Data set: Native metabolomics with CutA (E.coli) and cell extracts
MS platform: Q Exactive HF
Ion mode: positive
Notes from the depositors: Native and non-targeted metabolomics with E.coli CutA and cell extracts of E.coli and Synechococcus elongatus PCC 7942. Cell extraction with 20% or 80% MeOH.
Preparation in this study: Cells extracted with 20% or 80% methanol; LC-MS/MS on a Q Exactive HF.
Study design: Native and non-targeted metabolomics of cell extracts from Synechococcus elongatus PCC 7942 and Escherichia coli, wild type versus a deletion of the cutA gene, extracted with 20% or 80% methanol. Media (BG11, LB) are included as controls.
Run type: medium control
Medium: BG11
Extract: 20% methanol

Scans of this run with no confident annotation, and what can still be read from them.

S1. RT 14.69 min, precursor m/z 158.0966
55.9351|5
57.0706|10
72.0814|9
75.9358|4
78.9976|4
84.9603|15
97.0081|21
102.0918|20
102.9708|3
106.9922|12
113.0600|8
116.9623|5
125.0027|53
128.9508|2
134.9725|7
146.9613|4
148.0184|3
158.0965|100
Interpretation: Tentative composition C11H12N+. May be an in-source fragment.

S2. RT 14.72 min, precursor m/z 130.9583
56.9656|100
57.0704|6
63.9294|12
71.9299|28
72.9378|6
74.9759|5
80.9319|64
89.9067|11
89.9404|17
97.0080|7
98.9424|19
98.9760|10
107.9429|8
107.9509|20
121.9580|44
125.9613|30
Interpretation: Reads as inorganic or metal-containing ion.

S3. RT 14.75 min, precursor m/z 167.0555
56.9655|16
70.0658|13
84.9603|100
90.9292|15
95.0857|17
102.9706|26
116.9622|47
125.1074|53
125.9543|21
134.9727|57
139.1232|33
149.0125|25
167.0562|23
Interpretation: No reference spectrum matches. No formula scored well.

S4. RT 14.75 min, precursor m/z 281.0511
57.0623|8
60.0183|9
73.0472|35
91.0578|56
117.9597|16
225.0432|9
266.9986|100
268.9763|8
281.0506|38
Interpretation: Reads as siloxane background ion.

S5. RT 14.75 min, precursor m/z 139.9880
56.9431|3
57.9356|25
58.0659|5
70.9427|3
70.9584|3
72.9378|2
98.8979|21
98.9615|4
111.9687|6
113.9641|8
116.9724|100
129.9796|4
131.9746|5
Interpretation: Reads as inorganic or metal-containing ion.

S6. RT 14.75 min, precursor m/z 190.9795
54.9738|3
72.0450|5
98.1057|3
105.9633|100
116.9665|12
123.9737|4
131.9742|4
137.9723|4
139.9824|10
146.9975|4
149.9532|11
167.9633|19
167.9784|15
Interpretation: Reads as inorganic or metal-containing ion.

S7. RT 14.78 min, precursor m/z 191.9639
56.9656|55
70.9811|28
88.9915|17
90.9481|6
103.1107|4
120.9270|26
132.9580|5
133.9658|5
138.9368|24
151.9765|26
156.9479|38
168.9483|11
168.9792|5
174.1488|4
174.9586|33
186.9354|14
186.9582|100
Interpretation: Reads as inorganic or metal-containing ion.

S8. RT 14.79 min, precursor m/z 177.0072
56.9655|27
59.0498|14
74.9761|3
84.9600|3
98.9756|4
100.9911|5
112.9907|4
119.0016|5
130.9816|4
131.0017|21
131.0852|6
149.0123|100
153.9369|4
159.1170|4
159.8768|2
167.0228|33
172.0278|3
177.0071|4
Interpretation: Probably not a sample metabolite as such: calcium adduct ion, CaC4H9O5+.

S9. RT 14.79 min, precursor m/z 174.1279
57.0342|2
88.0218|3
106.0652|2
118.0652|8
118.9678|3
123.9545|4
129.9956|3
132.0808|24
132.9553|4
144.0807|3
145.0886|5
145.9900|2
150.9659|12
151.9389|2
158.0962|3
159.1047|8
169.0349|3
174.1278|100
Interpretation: C12H16N+; most likely C12H15N as [M+H]+. No structure assigned. A better scan would help confirm this.
Ranked candidates for C12H15N [M+H]+: 2,2,4-Trimethyl-1,2-dihydroquinoline, CC1=CC(C)(C)Nc2ccccc21 0.24 | 2,3,3a,4,5,6-hexahydro-1H-benzo[de]quinoline, c1cc2c3c(c1)NCCC3CCC2 0.03 | something else 0.73
Peaks: 106.0652: C7H8N+ loss of C5H8 | 118.0652: C8H8N+ loss of C4H8 | 132.0808: C9H10N+ loss of C3H6 | 144.0807: C10H10N+ loss of C2H6 | 145.0886: C10H11N+• | 158.0962: C11H12N+ loss of CH4 | 159.1047: C11H13N+• | 174.1278: C12H16N+ precursor

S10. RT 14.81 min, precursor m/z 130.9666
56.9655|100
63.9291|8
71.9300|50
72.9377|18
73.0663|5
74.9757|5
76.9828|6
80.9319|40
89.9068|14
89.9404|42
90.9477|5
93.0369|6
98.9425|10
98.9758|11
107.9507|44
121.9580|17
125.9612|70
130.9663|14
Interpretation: Reads as inorganic or metal-containing ion.

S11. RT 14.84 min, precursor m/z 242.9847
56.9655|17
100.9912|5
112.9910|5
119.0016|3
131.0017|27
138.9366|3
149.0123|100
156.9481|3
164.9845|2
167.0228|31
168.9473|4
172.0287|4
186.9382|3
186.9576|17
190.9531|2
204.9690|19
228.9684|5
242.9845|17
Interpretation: Reads as metal adduct ion.

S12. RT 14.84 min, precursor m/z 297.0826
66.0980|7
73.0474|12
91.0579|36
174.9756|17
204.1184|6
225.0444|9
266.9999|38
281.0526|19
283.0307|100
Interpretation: Probably not a sample metabolite as such: iron adduct ion, FeC10H25O4S+.

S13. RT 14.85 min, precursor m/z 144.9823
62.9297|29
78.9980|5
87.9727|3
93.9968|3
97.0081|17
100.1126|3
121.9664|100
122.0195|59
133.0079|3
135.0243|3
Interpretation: Reads as inorganic or metal-containing ion.

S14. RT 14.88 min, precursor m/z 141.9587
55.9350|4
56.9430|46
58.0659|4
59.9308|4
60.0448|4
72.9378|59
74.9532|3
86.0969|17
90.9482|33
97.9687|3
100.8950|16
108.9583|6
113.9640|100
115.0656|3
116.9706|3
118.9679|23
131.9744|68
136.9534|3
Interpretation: Reads as inorganic or metal-containing ion.

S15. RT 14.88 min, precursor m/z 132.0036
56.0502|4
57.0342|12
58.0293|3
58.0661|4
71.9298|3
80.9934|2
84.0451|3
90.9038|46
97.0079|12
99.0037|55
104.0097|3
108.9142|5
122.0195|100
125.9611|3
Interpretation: Probably not a sample metabolite as such: magnesium adduct ion, MgC4H5O2Na+.

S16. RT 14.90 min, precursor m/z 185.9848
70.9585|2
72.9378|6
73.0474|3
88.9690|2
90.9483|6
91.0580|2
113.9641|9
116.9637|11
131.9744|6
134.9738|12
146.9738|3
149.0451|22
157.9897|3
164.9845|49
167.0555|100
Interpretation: Reads as inorganic or metal-containing ion.

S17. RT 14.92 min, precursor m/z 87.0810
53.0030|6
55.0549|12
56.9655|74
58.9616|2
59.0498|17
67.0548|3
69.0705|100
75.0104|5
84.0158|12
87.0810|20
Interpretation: C5H11O+; most likely C5H10O as [M+H]+. No structure assigned.
Ranked candidates for C5H10O [M+H]+: Pentanal, CCCCC=O 0.20 | Cyclopentanol, OC1CCCC1 0.06 | 1-Penten-3-ol, C=CC(O)CC 0.05 | Tetrahydropyran, C1CCOCC1 0.05 | something else 0.64
Peaks: 55.0549: C4H7+ loss of CH4O | 59.0498: C3H7O+ loss of C2H4 | 69.0705: C5H9+ loss of H2O | 87.0810: C5H11O+ precursor

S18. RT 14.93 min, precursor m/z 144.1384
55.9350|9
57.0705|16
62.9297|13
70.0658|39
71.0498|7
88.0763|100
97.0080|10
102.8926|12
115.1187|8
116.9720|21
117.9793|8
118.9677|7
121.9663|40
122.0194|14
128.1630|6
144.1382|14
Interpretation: Tentative composition C8H18NO+. The call may need more than this one scan.
Peaks: 57.0705: C4H9+ loss of C4H9NO | 70.0658: C4H8N+ loss of C4H10O | 71.0498: C4H7O+ loss of C4H11N | 88.0763: C4H10NO+ loss of C4H8 | 144.1382: C8H18NO+ precursor

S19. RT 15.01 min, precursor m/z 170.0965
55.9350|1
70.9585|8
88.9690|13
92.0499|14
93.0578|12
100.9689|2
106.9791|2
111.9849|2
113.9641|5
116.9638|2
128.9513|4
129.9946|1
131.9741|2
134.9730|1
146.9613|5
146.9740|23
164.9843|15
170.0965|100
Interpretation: Tentative composition C12H12N+. The call may need more than this one scan.

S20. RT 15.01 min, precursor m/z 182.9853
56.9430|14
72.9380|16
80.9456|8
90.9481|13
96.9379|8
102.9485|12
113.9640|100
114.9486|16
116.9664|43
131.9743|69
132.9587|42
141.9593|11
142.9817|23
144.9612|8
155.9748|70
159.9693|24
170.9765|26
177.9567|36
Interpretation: Reads as inorganic or metal-containing ion.

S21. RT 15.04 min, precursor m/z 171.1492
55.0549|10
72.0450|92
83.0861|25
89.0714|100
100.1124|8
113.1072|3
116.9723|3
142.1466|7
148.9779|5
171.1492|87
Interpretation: C9H19N2O+; most likely C9H18N2O as [M+H]+. No structure assigned.
Ranked candidates for C9H18N2O [M+H]+: 3-Cyclohexyl-1,1-dimethylurea, CN(C)C(=O)NC1CCCCC1 0.28 | something else 0.72
Peaks: 55.0549: C4H7+ | 72.0450: C3H6NO+ loss of C6H13N | 83.0861: C6H11+ loss of C3H8N2O | 89.0714: C3H9N2O+ loss of C6H10 | 100.1124: C6H14N+ loss of C3H5NO | 171.1492: C9H19N2O+ precursor

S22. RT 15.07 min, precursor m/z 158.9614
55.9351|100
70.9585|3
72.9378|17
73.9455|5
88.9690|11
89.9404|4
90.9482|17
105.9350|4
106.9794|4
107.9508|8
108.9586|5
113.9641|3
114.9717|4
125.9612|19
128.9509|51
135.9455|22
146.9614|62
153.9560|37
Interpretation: Reads as inorganic or metal-containing ion.

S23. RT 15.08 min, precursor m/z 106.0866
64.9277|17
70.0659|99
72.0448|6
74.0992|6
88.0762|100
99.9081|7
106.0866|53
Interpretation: Likely Diethanolamine, OCCNCCO (C4H11NO2, [M+H]+). Likely class: Organonitrogen compounds.
Ranked candidates for C4H11NO2 [M+H]+: Diethanolamine, OCCNCCO 0.87 | something else 0.13
Peaks: 70.0659: C4H8N+ loss of 2 H2O | 72.0448: C3H6NO+ loss of CH6O | 88.0762: C4H10NO+ loss of H2O | 106.0866: C4H12NO2+ precursor

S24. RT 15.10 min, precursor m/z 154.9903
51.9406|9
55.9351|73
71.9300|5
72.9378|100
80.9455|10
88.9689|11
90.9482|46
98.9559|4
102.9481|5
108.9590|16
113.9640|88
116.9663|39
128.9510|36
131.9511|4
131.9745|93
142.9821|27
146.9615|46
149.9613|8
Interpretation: Reads as inorganic or metal-containing ion.

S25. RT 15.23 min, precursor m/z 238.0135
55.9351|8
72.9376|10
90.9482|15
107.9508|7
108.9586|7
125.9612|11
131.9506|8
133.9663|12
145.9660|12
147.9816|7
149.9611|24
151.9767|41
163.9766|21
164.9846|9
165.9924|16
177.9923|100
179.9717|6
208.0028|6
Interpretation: Reads as inorganic or metal-containing ion.
